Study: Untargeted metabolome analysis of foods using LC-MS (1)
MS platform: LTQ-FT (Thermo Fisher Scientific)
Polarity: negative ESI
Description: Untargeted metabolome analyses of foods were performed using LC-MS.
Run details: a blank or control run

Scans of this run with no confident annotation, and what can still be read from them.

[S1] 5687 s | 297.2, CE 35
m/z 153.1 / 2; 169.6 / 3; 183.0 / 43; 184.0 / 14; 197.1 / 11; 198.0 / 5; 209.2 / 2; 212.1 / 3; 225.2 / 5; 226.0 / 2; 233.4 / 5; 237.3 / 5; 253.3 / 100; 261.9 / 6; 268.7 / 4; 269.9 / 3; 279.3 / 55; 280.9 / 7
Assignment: Best ion formula, uncertain: C16H25O3S-. The call may need more than this one scan. The spectrum may be mixed.

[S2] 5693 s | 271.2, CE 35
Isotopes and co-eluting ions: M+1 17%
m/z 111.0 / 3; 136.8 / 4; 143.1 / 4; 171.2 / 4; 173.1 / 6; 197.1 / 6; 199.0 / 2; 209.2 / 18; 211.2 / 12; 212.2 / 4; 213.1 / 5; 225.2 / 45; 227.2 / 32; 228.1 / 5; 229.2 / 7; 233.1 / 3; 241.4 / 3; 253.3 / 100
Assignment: Best ion formula, uncertain: C16H31O3-. The call may need more than this one scan.

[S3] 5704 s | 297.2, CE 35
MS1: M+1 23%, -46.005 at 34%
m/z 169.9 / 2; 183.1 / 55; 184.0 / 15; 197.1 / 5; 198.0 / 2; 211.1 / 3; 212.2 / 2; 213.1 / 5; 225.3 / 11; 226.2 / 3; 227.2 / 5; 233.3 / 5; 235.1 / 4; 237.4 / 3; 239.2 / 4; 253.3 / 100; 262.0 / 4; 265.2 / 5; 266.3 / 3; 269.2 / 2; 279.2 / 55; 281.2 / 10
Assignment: Best ion formula, uncertain: C18H33O3-. The call may need more than this one scan.

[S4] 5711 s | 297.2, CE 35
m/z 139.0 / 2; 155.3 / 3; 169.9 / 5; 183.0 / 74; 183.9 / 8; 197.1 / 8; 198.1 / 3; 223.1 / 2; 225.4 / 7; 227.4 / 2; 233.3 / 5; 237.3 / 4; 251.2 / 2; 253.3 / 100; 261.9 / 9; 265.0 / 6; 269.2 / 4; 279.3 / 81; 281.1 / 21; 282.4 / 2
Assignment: Best ion formula, uncertain: C16H25O3S-. The call may need more than this one scan. The spectrum may be mixed.

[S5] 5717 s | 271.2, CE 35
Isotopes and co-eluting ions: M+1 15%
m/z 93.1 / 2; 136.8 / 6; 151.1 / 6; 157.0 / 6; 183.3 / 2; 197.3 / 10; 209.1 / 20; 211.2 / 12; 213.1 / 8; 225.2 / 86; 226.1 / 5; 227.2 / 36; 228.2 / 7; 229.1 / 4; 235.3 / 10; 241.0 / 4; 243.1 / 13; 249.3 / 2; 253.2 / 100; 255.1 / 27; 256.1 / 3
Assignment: Best ion formula, uncertain: C16H31O3-. The call may need more than this one scan.

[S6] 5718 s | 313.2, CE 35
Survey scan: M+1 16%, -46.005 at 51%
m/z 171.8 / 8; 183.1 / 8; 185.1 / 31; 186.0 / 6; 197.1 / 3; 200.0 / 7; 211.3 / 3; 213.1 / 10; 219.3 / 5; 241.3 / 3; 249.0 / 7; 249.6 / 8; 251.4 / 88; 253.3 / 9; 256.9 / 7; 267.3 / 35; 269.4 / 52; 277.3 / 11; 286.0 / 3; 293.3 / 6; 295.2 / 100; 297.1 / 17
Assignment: Best ion formula, uncertain: C18H33O4-. The call may need more than this one scan.

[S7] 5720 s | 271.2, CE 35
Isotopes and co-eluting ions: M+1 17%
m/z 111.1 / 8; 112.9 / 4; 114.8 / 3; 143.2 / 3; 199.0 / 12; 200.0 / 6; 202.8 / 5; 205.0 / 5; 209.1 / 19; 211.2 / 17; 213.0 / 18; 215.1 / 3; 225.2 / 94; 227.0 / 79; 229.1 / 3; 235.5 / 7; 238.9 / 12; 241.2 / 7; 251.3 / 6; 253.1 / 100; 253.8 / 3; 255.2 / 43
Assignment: Best ion formula, uncertain: C16H31O3-. The call may need more than this one scan.

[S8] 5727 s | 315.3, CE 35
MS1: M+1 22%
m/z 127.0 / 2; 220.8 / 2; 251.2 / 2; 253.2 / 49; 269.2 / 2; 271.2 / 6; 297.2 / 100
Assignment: Best ion formula, uncertain: C18H35O4-. The call may need more than this one scan.
